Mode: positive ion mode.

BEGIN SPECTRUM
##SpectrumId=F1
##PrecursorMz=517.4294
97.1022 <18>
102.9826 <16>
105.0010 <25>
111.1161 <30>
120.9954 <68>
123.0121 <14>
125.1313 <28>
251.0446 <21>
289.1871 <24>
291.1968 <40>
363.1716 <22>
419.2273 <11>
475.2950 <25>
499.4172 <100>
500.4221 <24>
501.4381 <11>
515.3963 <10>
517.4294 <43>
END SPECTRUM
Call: Tentative composition C33H57O4+. This scan alone may not settle the call. Retention time: 8.8 min.

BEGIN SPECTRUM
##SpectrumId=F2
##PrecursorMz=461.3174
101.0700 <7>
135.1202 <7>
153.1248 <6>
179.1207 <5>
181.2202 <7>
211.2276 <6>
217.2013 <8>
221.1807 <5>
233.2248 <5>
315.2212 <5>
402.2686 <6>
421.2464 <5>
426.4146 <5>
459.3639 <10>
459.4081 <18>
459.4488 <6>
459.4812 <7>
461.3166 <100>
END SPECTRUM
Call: The ion is C26H47NaO3P+. This ion alone may not settle the call. Retention time: 8.8 min.

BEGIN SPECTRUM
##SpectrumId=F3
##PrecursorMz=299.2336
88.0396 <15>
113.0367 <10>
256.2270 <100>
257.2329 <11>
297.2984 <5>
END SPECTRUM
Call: Precursor loses HNCO to 256.2270. Fragments with one fitting formula: 88.0396 C3H6NO2+. Ranked ion formulas (unconfirmed): C16H31N2O3+, score 0.48. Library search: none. Retention time: 8.8 min.

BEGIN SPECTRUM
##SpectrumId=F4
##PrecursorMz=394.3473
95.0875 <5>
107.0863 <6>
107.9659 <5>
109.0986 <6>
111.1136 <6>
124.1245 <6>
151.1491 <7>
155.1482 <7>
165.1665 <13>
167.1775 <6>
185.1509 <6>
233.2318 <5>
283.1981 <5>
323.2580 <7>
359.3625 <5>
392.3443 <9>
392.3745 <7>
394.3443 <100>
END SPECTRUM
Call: Fragments with one fitting formula: 151.1491 C11H19+, 107.0863 C8H11+. Formula: undetermined. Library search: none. Retention time: 8.8 min.

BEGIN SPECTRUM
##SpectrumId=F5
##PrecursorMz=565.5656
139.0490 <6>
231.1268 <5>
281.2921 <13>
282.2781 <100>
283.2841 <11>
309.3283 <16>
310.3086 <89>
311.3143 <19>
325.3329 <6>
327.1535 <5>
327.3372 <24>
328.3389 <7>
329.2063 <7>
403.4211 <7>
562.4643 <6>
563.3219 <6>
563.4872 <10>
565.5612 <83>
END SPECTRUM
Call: Ranked ion formulas (unconfirmed): C36H73N2O2+, score 0.19. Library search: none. Retention time: 8.9 min.

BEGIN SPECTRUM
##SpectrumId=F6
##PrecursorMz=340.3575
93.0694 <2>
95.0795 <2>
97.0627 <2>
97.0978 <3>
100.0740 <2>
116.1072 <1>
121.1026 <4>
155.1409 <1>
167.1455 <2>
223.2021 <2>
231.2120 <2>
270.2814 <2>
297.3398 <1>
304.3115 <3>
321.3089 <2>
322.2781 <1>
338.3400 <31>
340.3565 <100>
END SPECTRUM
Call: Tentative composition C22H46NO+. Retention time: 8.9 min.

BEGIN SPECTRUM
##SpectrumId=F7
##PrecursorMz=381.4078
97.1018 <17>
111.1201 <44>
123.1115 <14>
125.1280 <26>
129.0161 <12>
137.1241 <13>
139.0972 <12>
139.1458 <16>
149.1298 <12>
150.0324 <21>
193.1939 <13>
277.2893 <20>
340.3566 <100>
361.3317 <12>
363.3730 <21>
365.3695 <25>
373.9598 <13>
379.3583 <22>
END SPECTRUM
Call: Tentative composition C26H53O+. This scan alone may not settle the call. Some main peaks are unassigned, so the spectrum may be mixed. Retention time: 8.9 min.

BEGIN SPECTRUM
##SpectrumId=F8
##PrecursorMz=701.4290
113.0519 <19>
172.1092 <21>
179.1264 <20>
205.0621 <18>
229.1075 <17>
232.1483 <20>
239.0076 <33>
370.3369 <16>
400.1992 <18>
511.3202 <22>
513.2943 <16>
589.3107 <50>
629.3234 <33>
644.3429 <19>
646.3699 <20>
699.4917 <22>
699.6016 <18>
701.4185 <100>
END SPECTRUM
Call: Tentative composition C42H63NaO5P+. This ion alone may not settle the call. Retention time: 8.9 min.

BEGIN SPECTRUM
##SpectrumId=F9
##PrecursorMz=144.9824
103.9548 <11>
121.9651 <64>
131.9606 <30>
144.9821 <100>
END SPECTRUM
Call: Likely inorganic or metal-containing ion. Retention time: 8.9 min.

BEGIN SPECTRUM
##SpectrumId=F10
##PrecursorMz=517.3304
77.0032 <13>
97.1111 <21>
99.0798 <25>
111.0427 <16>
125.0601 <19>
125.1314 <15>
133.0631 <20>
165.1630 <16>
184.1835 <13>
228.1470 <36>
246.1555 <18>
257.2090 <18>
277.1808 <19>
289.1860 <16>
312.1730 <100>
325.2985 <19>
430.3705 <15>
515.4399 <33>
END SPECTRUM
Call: Fragments with one fitting formula: 165.1630 C12H21+, 125.1314 C9H17+, 125.0601 C7H9O2+. Formula: undetermined. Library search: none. Retention time: 8.9 min.

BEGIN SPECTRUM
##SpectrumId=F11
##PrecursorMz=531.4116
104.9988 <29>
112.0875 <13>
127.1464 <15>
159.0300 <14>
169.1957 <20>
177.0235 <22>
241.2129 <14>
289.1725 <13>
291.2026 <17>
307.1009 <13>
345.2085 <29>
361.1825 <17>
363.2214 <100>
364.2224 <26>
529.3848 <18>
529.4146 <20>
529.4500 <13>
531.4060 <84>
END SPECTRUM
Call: The ion is C30H59O5S+. This scan alone may not settle the call. Retention time: 9.0 min.

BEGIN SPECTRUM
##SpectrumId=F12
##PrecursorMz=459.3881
85.1015 <10> <C6H13+>
99.1168 <3> <C7H15+>
113.1327 <7> <C8H17+>
114.1376 <1>
127.1462 <2>
169.1946 <9> <C12H25+>
219.1777 <6> <C12H27OS+>
241.2155 <16> <C15H29O2+>
242.2202 <4>
263.2888 <1>
273.1877 <33> <C15H29O2S+>
274.1889 <6>
275.1920 <1>
291.2002 <10> <C15H31O3S+>
292.2050 <3>
372.3327 <2>
457.4092 <3>
459.3879 <100> <precursor>
END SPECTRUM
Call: Tentative composition C27H55O3S+. Retention time: 9.0 min.
Candidates for C27H54O3S [M+H]+, with the chance of each: 0.13 CCCCCCCCCCCCOC(=O)CCS(=O)CCCCCCCCCCCC (in silico); 0.87 other

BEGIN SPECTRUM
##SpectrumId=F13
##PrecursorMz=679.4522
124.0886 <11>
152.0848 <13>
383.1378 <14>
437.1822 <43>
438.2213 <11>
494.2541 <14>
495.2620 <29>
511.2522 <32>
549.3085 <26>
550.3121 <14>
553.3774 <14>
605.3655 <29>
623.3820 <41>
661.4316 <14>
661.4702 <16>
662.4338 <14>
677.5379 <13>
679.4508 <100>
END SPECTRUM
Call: Tentative composition C42H64O5P+. This scan alone may not settle the call. Retention time: 9.0 min.

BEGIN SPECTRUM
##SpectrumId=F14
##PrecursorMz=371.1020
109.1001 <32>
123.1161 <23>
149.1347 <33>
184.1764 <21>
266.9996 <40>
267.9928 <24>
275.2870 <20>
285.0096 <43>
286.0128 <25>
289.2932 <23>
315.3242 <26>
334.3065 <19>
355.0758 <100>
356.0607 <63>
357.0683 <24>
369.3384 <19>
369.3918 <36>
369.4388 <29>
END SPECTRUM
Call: Likely siloxane background ion. This scan alone may not settle the call. Retention time: 9.0 min.

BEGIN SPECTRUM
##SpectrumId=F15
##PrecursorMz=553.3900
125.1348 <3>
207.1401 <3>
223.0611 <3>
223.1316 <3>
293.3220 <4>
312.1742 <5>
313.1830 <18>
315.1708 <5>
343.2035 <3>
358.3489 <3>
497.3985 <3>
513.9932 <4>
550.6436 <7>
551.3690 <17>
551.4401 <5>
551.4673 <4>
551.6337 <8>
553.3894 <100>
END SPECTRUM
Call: Tentative composition C33H54NaO5+. This scan alone may not settle the call. Retention time: 9.1 min.

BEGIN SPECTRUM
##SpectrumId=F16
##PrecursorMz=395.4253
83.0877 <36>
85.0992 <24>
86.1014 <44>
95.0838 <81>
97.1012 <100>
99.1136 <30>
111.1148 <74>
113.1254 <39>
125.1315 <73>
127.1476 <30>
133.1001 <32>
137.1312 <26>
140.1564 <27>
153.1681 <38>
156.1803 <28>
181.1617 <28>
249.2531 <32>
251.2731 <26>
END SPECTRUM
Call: Tentative composition C27H55O+. Some main peaks are unassigned, so the spectrum may be mixed. Retention time: 9.1 min.

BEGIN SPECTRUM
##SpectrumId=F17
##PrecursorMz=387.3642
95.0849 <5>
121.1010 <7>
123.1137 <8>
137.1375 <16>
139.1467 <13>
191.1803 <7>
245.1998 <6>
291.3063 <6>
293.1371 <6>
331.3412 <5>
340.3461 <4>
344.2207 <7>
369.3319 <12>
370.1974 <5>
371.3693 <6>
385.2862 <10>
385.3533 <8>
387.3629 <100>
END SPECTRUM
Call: Tentative composition C27H47O+. This scan alone may not settle the call. Retention time: 9.1 min.

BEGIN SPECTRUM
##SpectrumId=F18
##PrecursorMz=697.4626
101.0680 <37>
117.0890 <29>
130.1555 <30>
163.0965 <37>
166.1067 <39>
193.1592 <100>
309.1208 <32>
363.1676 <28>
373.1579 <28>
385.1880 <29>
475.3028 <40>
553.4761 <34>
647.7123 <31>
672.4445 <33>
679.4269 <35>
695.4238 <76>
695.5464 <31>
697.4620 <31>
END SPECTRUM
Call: Formula: undetermined. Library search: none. Retention time: 9.1 min.

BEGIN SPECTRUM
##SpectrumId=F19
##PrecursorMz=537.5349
85.1037 <6>
223.0348 <5>
281.2943 <28> <C18H37N2+>
282.2774 <68> <C18H36NO+>
283.2815 <24>
295.2079 <5>
299.3058 <12> <C18H39N2O+>
351.2218 <5>
407.4230 <5> <C28H55O+>
416.3469 <7>
447.4338 <5>
471.8159 <5>
518.4979 <5>
520.4319 <6>
534.4310 <7>
535.3997 <15>
535.5483 <5>
537.5339 <100> <precursor>
END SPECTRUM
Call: Tentative composition C34H69N2O2+. Retention time: 9.2 min.
Candidates for C34H68N2O2 [M+H]+, with the chance of each: 0.29 N-[2-(hexadecanoylamino)ethyl]hexadecanamide, CCCCCCCCCCCCCCCC(=O)NCCNC(=O)CCCCCCCCCCCCCCC; 0.04 2-hexyl-N-[2-(2-hexyldecanoylamino)ethyl]decanamide, CCCCCCCCC(CCCCCC)C(=O)NCCNC(=O)C(CCCCCC)CCCCCCCC; 0.67 other

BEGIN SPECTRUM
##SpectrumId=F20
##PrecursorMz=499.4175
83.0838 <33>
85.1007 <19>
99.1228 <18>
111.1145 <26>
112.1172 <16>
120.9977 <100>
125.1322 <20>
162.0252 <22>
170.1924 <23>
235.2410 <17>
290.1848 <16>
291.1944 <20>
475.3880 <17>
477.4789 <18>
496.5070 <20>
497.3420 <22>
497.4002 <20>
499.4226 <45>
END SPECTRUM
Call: Fragments with one fitting formula: 125.1322 C9H17+, 85.1007 C6H13+. Formula: undetermined. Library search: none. Retention time: 9.2 min.

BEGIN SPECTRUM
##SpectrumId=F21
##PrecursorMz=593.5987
120.9967 <6>
197.1303 <5>
239.0939 <4>
282.2735 <8>
300.3190 <5>
309.3210 <11>
310.3087 <100> <C20H40NO+>
310.3820 <4>
311.3138 <22>
327.3368 <9> <C20H43N2O+>
363.3653 <5>
385.2006 <5>
433.3061 <4>
551.3716 <18>
561.3408 <6>
591.4407 <5>
591.5470 <11>
593.5961 <73> <precursor>
END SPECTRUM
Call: Tentatively CCCCCCCCCCCCCCCCCC(=O)NCCNC(=O)CCCCCCCCCCCCCCCCC or a related isomer (C38H76N2O2, [M+H]+). Retention time: 9.3 min.
Candidates for C38H76N2O2 [M+H]+, with the chance of each: 0.51 CCCCCCCCCCCCCCCCCC(=O)NCCNC(=O)CCCCCCCCCCCCCCCCC; 0.10 CC(C)CCCCCCCCCCCCCCC(=O)NCCNC(=O)CCCCCCCCCCCCCCC(C)C; 0.39 other

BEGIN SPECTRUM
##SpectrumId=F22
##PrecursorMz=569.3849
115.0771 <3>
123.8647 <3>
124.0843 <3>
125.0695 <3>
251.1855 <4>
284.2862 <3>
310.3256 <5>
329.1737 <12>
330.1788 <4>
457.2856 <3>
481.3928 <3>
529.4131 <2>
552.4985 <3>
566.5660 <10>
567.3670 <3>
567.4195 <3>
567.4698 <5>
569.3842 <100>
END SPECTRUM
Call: Tentative composition C30H58NaO6S+. This ion alone may not settle the call. Retention time: 9.3 min.

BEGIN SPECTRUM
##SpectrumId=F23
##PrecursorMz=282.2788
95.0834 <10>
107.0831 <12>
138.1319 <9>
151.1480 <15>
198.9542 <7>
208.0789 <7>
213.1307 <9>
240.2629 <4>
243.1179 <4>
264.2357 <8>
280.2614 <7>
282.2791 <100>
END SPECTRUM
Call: The ion is C18H36NO+. Retention time: 9.3 min.

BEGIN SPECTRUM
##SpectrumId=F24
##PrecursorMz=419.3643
82.9890 <100> <H4O3P+>
83.0339 <6>
96.0858 <6>
113.1345 <7>
123.1211 <9>
139.1473 <7> <C10H19+>
153.1667 <5>
163.1459 <5>
165.1617 <5>
193.1133 <6>
207.0498 <7>
275.2806 <11>
283.1569 <5>
312.2656 <6>
359.3539 <8>
378.3257 <6>
401.4096 <9>
404.3914 <5>
END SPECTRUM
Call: Tentative composition C24H52O3P+. Retention time: 9.3 min.
Candidates for C24H51O3P [M+H]+, with the chance of each: 0.29 tris(2-ethylhexyl) phosphite, CCCCC(CC)COP(OCC(CC)CCCC)OCC(CC)CCCC; 0.07 tris(2,2,4-trimethylpentyl) phosphite, CC(C)CC(C)(C)COP(OCC(C)(C)CC(C)C)OCC(C)(C)CC(C)C; 0.06 trioctyl phosphite, CCCCCCCCOP(OCCCCCCCC)OCCCCCCCC; 0.06 tris(6-methylheptyl) phosphite, CC(C)CCCCCOP(OCCCCCC(C)C)OCCCCCC(C)C; 0.52 other

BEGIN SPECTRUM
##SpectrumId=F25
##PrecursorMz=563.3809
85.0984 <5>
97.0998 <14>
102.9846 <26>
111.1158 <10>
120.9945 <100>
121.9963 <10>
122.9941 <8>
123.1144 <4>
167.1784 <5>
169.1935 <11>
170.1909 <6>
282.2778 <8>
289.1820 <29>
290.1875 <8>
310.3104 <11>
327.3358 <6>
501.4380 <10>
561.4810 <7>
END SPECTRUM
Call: Fragments with one fitting formula: 170.1909 C11H24N+, 167.1784 C12H23+, 111.1158 C8H15+. Formula: undetermined. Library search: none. Retention time: 9.3 min.

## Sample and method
Sample origin: Homo sapiens
Acquired on: maXis
Preparation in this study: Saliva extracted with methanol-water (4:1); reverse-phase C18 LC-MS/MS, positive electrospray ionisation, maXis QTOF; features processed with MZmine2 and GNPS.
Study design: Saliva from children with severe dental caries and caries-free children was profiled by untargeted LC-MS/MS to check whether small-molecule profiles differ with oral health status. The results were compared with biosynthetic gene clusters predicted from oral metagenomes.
Clinical group: healthy, caries free
Dentition stage: Mixed
Method: C18 reverse phase, ESI positive, maXis
Extract: methanol-water (4:1)
Material: saliva
Data set: Children Saliva
